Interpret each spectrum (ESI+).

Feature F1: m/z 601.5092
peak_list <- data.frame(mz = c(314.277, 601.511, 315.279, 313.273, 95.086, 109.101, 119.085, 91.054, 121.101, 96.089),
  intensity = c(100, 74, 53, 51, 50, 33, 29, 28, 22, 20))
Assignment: By mass alone: 121.101 C9H13+, 119.085 C9H11+, 109.101 C8H13+, 95.086 C7H11+, 91.054 C7H7+. Possible markers: 91.054 (benzyl or tropylium). Observed at 2432 s.

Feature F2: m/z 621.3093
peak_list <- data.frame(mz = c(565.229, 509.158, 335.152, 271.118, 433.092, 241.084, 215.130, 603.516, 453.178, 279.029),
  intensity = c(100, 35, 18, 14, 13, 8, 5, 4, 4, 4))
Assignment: Composition C33H51O7P2+; not identified further. This scan alone may not settle the call. Some main peaks are unassigned, so the spectrum may be mixed. Observed at 2135 s.

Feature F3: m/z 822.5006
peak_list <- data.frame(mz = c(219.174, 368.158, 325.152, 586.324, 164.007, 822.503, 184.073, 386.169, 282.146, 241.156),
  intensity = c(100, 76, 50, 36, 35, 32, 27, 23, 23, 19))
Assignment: C48H69N3NaO7+; most likely C48H69N3O7 as [M+Na]+. No structure assigned. Observed at 2334 s.
Peak formulas, by exact mass: 164.007 C4H3N3NaO3+; 184.073 C10H11NNaO+; 219.174 C15H23O+; 241.156 C15H22NaO+; 282.146 C16H21NNaO2+; 325.152 C17H22N2NaO3+; 368.158 C18H23N3NaO4+; 386.169 C18H25N3NaO5+; 586.324 C33H45N3NaO5+; 822.503 precursor
Structure candidates for C48H69N3O7 [M+Na]+, most likely first: CC(C)(C)c1cc(Cn2c(=O)n(Cc3cc(C(C)(C)C)c(O)c(C(C)(C)C)c3)c(=O)n(Cc3cc(C(C)(C)C)c(O)c(C(C)(C)CO)c3)c2=O)cc(C(C)(C)C)c1O (in silico) 0.07; CC(C)(C)c1cc(Cn2c(=O)n(Cc3cc(C(C)(C)C)c(O)c(C(C)(C)C)c3)c(=O)n(C(O)c3cc(C(C)(C)C)c(O)c(C(C)(C)C)c3)c2=O)cc(C(C)(C)C)c1O (in silico) 0.04; CC(C)(C)c1cc(Cn2c(=O)n(Cc3cc(C(C)(C)C)c(O)c(C(C)(C)C)c3)c(=O)n(Cc3cc(C(C)(C)C)c(O)c(C(C)(C)C)c3O)c2=O)cc(C(C)(C)C)c1O (in silico) 0.04; not listed 0.85

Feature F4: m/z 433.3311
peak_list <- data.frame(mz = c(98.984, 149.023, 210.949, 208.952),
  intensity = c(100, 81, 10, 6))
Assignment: Tentative composition C27H45O4+. Some main peaks are unassigned, so the spectrum may be mixed. Observed at 2526 s.

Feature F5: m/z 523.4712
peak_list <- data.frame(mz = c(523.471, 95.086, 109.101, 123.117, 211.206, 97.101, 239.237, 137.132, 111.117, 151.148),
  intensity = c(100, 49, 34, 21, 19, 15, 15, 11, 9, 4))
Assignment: Tentative composition C33H63O4+. Observed at 2375 s.
Peak formulas, by exact mass: 95.086 C7H11+; 97.101 C7H13+; 109.101 C8H13+; 111.117 C8H15+; 123.117 C9H15+; 137.132 C10H17+; 151.148 C11H19+; 211.206 C14H27O+; 239.237 C16H31O+; 523.471 precursor

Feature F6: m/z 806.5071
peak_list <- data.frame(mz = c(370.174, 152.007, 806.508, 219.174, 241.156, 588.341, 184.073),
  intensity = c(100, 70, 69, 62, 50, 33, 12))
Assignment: [M+Na]+ of C48H69N3O6; a weak lead is CC(C)Cc1cc(Cn2c(=O)n(Cc3cc(CC(C)C)c(O)c(C(C)(C)C)c3)c(=O)n(Cc3cc(CC(C)C)c(O)c(C(C)(C)C)c3)c2=O)cc(C(C)(C)C)c1O or something close to it. Observed at 2473 s.
Peak formulas, by exact mass: 152.007 C3H3N3NaO3+; 184.073 C10H11NNaO+; 219.174 C15H23O+; 241.156 C15H22NaO+; 370.174 C18H25N3NaO4+; 806.508 precursor
Structure candidates for C48H69N3O6 [M+Na]+, most likely first: Irganox 3114, CC(C)(C)c1cc(Cn2c(=O)n(Cc3cc(C(C)(C)C)c(O)c(C(C)(C)C)c3)c(=O)n(Cc3cc(C(C)(C)C)c(O)c(C(C)(C)C)c3)c2=O)cc(C(C)(C)C)c1O 0.30; CC(C)Cc1cc(Cn2c(=O)n(Cc3cc(CC(C)C)c(O)c(C(C)(C)C)c3)c(=O)n(Cc3cc(CC(C)C)c(O)c(C(C)(C)C)c3)c2=O)cc(C(C)(C)C)c1O 0.03; not listed 0.67

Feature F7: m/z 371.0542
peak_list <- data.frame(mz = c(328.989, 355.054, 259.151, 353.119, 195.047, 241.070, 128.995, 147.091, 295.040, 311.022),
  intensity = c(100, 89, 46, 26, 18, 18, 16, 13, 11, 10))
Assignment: Likely metal adduct ion. This scan alone may not settle the call. Observed at 2190 s.

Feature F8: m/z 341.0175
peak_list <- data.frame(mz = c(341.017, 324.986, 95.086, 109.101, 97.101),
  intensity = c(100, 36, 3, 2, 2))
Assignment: By mass alone: 109.101 C8H13+, 95.086 C7H11+. Candidate ion formulas, none certain: C10H15O9P2+ 0.39. Observed at 2356 s.

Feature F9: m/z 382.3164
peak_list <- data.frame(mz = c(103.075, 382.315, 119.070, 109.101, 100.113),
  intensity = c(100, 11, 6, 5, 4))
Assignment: By mass alone: 119.070 C5H11O3+, 109.101 C8H13+, 103.075 C5H11O2+. Observed at 2274 s.

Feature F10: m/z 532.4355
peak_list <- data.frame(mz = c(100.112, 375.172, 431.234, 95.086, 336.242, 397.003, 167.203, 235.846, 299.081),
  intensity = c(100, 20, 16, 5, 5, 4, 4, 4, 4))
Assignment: Tentative composition C33H58NO4+. This scan alone may not settle the call. Observed at 2263 s.
Peak formulas, by exact mass: 95.086 C7H11+; 100.112 C6H14N+

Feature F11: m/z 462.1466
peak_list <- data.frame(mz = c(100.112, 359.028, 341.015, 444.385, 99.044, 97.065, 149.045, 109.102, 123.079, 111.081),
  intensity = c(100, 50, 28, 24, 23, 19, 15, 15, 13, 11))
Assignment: By mass alone: 111.081 C7H11O+, 100.112 C6H14N+. Observed at 2230 s.

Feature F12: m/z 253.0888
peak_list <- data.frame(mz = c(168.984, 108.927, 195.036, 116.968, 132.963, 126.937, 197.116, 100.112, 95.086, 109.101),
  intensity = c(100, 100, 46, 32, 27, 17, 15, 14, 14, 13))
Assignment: By mass alone: 109.101 C8H13+, 95.086 C7H11+. Observed at 2251 s.

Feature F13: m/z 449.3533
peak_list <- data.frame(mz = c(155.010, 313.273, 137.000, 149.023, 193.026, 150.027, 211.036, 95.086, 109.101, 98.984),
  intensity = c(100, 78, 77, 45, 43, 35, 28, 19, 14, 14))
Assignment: By mass alone: 109.101 C8H13+, 95.086 C7H11+. Observed at 2446 s.

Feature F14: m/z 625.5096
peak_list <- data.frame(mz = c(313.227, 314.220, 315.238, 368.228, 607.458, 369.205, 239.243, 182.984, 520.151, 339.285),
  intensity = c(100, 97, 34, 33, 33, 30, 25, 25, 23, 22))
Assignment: Tentative composition C41H67O4+. The selected precursor is its M+2 isotope peak. Observed at 2418 s.

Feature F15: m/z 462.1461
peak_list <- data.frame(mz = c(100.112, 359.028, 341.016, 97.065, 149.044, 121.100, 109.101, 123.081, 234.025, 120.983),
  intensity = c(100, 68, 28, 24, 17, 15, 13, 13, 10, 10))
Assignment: Likely siloxane background ion. Observed at 2297 s.

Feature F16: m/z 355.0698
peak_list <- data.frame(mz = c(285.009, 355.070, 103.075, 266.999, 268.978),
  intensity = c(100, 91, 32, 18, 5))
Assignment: Likely siloxane background ion. Observed at 2120 s.

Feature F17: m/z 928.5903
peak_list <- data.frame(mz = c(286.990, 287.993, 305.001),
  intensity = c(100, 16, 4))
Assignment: Tentative composition C49H87NO13P+. This scan alone may not settle the call. Observed at 2347 s.

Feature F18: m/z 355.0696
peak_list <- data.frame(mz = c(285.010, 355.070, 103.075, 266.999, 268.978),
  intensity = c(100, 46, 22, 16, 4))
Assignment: Likely siloxane background ion. Observed at 2255 s.

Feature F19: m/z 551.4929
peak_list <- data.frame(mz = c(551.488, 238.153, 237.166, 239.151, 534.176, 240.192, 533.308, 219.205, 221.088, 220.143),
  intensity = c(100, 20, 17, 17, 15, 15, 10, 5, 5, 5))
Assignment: Unassigned. Observed at 2439 s.

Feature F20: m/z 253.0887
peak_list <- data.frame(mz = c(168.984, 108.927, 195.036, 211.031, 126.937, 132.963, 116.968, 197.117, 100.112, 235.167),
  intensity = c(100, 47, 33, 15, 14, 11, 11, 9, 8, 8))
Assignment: Unknown. Observed at 2381 s.

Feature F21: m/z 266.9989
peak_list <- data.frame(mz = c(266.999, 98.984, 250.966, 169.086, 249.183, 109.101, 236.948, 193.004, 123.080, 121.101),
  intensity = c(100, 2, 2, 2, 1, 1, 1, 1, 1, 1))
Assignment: Likely inorganic or metal-containing ion. This scan alone may not settle the call. Observed at 2352 s.

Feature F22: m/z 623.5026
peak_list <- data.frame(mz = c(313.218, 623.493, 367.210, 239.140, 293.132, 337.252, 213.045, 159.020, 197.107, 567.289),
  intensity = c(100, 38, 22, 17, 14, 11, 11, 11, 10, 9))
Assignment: C41H67O4+; most likely C41H68O5 as [M+H-H2O]+. No structure assigned. This scan alone may not settle the call. Observed at 2303 s.
Peak formulas, by exact mass: 313.218 C21H29O2+; 337.252 C24H33O+

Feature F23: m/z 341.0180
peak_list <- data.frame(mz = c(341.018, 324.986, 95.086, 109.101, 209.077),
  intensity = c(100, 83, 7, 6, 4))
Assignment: By mass alone: 109.101 C8H13+, 95.086 C7H11+. Candidate ion formulas, none certain: C14H14ClN2O2S2+ 0.08. Observed at 2159 s.

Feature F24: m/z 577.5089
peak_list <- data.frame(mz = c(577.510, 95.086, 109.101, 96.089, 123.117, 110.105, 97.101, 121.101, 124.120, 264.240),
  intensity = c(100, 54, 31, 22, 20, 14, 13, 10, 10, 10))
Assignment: By mass alone: 123.117 C9H15+, 121.101 C9H13+, 109.101 C8H13+, 97.101 C7H13+, 95.086 C7H11+. Observed at 2517 s.

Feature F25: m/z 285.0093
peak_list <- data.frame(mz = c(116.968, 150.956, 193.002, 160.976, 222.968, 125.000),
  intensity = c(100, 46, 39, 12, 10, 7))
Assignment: Likely inorganic or metal-containing ion. Observed at 2358 s.

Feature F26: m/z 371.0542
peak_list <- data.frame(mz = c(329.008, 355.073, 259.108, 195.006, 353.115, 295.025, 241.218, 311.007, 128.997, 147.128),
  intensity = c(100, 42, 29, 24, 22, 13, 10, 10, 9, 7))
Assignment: Likely metal adduct ion. This scan alone may not settle the call. Observed at 2318 s.

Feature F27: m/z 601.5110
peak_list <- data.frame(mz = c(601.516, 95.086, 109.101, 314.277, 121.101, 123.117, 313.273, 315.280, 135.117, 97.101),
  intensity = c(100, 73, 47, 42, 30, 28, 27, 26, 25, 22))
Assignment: By mass alone: 135.117 C10H15+, 123.117 C9H15+, 121.101 C9H13+, 109.101 C8H13+, 97.101 C7H13+, 95.086 C7H11+. Observed at 2497 s.

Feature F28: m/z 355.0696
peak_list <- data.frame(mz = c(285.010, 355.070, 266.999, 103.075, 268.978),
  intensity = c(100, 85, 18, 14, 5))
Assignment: Likely siloxane background ion. Observed at 2338 s.

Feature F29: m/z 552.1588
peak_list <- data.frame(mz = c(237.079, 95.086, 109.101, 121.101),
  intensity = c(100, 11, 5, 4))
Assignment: By mass alone: 109.101 C8H13+, 95.086 C7H11+. Observed at 2513 s.

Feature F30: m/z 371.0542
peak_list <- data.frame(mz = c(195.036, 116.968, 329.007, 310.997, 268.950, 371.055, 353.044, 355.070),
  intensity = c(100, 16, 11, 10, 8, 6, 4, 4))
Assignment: Likely metal adduct ion. This scan alone may not settle the call. Observed at 2122 s.

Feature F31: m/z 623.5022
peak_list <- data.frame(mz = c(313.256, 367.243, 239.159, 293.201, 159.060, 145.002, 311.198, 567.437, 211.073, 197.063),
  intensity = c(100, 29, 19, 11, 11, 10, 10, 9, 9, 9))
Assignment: Composition C41H67O4+; not identified further. This scan alone may not settle the call. Some main peaks are unassigned, so the spectrum may be mixed. Observed at 2422 s.

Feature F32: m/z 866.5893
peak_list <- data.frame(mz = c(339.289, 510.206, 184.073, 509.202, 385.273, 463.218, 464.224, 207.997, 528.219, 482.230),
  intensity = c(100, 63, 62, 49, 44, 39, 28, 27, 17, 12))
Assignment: Tentatively the lipid PS 42:5 (C48H84NO10P, [M+H]+). Observed at 2272 s.
Peak formulas, by exact mass: 184.073 C5H15NO4P+; 339.289 C21H39O3+; 482.230 C24H37NO7P+

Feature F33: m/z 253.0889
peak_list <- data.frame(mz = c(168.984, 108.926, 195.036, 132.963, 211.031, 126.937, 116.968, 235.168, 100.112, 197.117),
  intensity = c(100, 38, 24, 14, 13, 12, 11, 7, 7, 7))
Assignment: Unknown. Observed at 2123 s.

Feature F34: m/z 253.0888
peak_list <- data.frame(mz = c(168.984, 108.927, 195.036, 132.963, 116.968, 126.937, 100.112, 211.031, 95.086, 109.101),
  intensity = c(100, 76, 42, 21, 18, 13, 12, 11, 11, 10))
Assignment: By mass alone: 109.101 C8H13+, 95.086 C7H11+. Observed at 2190 s.

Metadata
Sample origin: Mus musculus
Mass spectrometer: LTQ Orbitrap Velos Pro
This injection: time: 4 days; material: lung; method: lipidomics LC-MS/MS positive mode, LTQ Orbitrap Velos Pro
Dataset: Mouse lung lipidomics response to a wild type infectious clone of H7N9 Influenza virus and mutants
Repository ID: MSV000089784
